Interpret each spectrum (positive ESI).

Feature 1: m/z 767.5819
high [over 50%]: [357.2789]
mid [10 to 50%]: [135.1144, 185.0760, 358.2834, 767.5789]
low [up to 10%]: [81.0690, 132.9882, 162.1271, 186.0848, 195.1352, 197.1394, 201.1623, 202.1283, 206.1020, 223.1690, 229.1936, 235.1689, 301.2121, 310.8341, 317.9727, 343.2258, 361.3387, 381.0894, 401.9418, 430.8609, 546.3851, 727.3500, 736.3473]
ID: Likely formula C48H78O7 ([M+H]+, ion C48H79O7+). RT 6.6 min.
Peaks: m/z 767.5789 C48H79O7+ (precursor); m/z 357.2789 C24H37O2+; m/z 343.2258 C22H31O3+; m/z 235.1689 C15H23O2+; m/z 223.1690 C14H23O2+; m/z 81.0690 C6H9+

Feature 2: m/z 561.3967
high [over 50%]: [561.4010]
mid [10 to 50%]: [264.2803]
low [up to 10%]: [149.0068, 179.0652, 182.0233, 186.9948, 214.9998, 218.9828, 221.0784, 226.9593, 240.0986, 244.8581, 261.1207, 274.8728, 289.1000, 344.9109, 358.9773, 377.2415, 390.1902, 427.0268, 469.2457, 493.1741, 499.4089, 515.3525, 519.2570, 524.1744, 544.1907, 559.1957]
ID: Best ion formula, uncertain: C28H58NaO9+. A better scan would help confirm this. RT 6.7 min.

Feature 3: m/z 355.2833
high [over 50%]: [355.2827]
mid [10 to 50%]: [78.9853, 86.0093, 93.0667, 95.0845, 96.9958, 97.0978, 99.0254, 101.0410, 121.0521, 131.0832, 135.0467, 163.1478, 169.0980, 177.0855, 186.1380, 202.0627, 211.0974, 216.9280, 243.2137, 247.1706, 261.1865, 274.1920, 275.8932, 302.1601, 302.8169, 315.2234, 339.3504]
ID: Best ion formula, uncertain: C21H39O4+. A better scan would help confirm this. Some main peaks are unassigned, so the spectrum may be mixed. RT 6.7 min.

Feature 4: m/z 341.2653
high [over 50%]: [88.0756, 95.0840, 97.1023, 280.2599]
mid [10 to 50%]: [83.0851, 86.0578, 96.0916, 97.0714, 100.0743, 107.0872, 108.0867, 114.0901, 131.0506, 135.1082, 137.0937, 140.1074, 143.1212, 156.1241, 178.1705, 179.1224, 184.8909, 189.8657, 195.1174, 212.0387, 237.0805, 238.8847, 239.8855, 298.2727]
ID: Fragments with one fitting formula: 156.1241 C6H14N5+, 140.1074 C8H14NO+, 88.0756 C4H10NO+, 83.0851 C6H11+. RT 6.7 min.

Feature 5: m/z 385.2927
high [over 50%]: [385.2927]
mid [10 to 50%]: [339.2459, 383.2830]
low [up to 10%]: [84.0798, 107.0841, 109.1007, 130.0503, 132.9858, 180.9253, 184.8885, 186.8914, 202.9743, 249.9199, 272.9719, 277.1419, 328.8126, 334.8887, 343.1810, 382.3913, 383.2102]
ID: Likely siloxane background ion. A better scan would help confirm this. RT 6.7 min.

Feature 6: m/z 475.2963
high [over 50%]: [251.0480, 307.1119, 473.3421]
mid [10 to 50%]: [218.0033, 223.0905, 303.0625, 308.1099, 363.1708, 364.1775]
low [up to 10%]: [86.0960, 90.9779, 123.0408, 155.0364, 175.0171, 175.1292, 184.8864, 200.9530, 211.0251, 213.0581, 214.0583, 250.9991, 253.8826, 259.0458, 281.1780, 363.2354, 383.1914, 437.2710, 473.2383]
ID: Best ion formula, uncertain: C28H44O4P+. A better scan would help confirm this. RT 6.7 min.

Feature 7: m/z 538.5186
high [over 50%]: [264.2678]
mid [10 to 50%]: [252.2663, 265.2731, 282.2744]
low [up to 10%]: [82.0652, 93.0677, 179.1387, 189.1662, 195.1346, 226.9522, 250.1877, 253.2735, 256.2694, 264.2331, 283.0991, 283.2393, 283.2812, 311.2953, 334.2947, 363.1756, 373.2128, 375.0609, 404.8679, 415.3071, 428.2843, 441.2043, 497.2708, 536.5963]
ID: Tentatively the lipid Cer 34:1;O2 (C34H67NO3, [M+H]+). A better scan would help confirm this. RT 6.8 min.
Peaks: m/z 264.2678 C18H34N+

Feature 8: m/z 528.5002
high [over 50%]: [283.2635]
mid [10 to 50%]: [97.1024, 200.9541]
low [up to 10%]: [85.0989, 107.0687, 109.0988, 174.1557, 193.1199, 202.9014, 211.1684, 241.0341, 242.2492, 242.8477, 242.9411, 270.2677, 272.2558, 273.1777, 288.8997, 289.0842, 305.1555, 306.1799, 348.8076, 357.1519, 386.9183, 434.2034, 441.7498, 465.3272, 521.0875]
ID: Tentatively FAHFA 16:0/16:0, CCCCCCCCCCCCCCCC(=O)OC(CCCCCCCC)CCCCCCC(=O)O or a related isomer (C32H62O4, [M+NH4]+). A better scan would help confirm this. RT 6.8 min.
Peaks: m/z 283.2635 C18H35O2+; m/z 242.2492 C15H32NO+; m/z 211.1684 C13H23O2+

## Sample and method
Species: Fusobacterium nucleatum
MS platform: maXis
Method: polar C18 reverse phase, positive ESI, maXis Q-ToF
Medium: fecal culture medium with bile salts
Strain: Fusobacterium nucleatum CTI_01
Extract: methanol
Material: bacterial culture
Time: 72 h anaerobic incubation
Dataset: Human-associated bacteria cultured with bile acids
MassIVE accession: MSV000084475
